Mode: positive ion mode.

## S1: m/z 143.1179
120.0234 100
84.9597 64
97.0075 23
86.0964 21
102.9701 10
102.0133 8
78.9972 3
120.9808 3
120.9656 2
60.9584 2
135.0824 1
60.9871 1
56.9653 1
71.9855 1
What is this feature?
Likely formula C7H14N2O ([M+H]+, ion C7H15N2O+). Some main peaks are unassigned, so the spectrum may be mixed. Retention 2.8 min.

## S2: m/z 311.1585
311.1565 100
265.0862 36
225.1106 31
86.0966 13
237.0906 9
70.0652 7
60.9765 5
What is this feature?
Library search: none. Formula: undetermined. By mass alone: 86.0966 C5H12N+, 70.0652 C4H8N+. Often a marker: 86.0966 (leucine or isoleucine immonium), 70.0652 (proline immonium); isomers are possible. Retention 2.8 min.

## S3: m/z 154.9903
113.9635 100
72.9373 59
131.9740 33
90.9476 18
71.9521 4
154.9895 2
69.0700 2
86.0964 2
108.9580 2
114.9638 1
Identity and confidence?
Reads as inorganic or metal-containing ion. Confidence 0.80. Retention 2.8 min.

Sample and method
Organism: Rattus
MS platform: Q Exactive
Preparation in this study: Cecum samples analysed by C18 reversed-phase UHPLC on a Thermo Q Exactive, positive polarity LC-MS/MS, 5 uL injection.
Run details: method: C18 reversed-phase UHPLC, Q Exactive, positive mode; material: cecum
Project: SEED - Rat Cecum
